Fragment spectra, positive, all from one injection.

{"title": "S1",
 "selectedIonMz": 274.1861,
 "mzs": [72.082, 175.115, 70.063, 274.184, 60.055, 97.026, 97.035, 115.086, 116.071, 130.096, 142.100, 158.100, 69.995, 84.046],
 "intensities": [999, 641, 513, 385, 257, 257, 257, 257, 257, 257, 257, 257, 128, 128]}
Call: [M+H]+ of C11H23N5O3; a weak lead is Valylarginine, CC(C)C(N)C(=O)NC(CCCNC(=N)N)C(=O)O or something close to it. RT 359 s.

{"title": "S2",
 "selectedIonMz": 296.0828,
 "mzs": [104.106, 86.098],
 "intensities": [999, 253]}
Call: Ranked ion formulas (unconfirmed): C16H14N3OS+ 0.09. Fragments with one fitting formula: 86.098 C5H12N+. RT 376 s.

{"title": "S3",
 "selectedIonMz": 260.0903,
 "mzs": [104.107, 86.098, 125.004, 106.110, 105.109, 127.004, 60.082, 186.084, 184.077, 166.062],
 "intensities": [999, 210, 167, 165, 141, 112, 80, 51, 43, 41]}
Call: Fragments with one fitting formula: 104.107 C5H14NO+, 86.098 C5H12N+, 60.082 C3H10N+. RT 375 s.

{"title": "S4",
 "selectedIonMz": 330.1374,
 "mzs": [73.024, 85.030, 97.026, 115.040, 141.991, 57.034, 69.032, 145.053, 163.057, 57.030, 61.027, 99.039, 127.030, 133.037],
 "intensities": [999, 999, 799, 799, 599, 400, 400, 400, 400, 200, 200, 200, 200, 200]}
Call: Tentative composition C11H24NO10+. Much of the strong signal is not assigned to this ion. RT 346 s.

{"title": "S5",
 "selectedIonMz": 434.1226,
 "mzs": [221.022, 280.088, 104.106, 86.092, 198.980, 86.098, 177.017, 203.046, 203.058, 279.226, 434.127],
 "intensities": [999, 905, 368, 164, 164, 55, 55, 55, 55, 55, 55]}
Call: Fragments with one fitting formula: 104.106 C5H14NO+, 86.098 C5H12N+. RT 380 s.

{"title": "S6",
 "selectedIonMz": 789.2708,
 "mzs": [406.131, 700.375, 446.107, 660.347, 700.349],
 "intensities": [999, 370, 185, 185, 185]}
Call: Tentative composition C28H50N2NaO22+. This ion alone may not settle the call. The spectrum may be mixed. RT 360 s.
Peaks:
- m/z 446.107 C12H25NNaO15+

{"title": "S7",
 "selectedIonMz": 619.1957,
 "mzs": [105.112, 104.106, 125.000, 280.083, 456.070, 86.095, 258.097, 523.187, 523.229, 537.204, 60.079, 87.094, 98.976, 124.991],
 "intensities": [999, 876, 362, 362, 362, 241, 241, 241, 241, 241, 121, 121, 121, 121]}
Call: Fragments with one fitting formula: 105.112 C3H13N4+, 104.106 C5H14NO+, 86.095 C5H12N+. RT 372 s.

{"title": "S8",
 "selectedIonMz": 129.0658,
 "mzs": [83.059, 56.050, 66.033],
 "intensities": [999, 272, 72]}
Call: Tentatively 2-Amino-4-cyanobutanoic acid, N#CCCC(N)C(=O)O (C5H8N2O2, [M+H]+). RT 349 s.
Peaks:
- m/z 56.050 C3H6N+ (loss of C2H3NO2)
- m/z 66.033 C4H4N+ (loss of CH5NO2)
- m/z 83.059 C4H7N2+ (loss of CH2O2)
Chance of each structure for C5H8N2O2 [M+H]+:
- 2-Amino-4-cyanobutanoic acid, N#CCCC(N)C(=O)O (68%)
- 1,2,3,4-tetrahydropyridazine-3-carboxylic acid, O=C(O)C1CC=CNN1 (7%)
- 1,2,3,6-tetrahydropyrazine-2-carboxylic acid, O=C(O)C1CN=CCN1 (7%)
- none of these (18%)

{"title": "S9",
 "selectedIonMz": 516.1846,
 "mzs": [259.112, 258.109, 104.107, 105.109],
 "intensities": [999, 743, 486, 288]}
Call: Ranked ion formulas (unconfirmed): C26H30NO10+ 0.26. Fragments with one fitting formula: 104.107 C5H14NO+. RT 376 s.

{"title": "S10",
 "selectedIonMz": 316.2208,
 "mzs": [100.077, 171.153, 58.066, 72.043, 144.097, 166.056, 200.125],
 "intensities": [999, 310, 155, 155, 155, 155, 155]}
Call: Fragments with one fitting formula: 100.077 C5H10NO+, 58.066 C3H8N+. RT 357 s.

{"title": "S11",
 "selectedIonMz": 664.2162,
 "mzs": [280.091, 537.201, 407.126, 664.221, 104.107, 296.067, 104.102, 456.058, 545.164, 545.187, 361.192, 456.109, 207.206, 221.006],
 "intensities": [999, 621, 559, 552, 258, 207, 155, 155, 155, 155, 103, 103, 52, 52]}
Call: Ranked ion formulas (unconfirmed): C31H39NO13P+ 0.26. Fragments with one fitting formula: 104.107 C5H14NO+. RT 372 s.

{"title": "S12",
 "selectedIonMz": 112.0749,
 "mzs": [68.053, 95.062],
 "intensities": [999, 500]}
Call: Tentative composition C6H10NO+. A better scan would help confirm this. Much of the strong signal is not assigned to this ion. RT 349 s.

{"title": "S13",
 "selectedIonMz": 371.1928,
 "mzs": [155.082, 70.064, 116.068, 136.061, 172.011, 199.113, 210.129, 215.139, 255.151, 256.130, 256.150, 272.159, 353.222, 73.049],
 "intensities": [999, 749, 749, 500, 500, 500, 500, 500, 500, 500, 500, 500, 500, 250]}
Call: Fragments with one fitting formula: 70.064 C4H8N+. RT 382 s.

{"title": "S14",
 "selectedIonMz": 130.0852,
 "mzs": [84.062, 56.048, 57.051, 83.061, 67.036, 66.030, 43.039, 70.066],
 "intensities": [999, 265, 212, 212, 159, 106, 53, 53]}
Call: Fragments with one fitting formula: 83.061 C4H7N2+, 70.066 C4H8N+. The spectrum may be mixed. RT 354 s.

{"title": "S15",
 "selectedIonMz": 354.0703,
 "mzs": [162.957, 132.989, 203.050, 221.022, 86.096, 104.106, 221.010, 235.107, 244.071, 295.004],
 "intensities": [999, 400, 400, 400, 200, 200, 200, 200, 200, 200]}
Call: Fragments with one fitting formula: 104.106 C5H14NO+, 86.096 C5H12N+. RT 382 s.

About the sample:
Species: Homo sapiens
MS platform: ABI Sciex 6600 TripleTOF
Sample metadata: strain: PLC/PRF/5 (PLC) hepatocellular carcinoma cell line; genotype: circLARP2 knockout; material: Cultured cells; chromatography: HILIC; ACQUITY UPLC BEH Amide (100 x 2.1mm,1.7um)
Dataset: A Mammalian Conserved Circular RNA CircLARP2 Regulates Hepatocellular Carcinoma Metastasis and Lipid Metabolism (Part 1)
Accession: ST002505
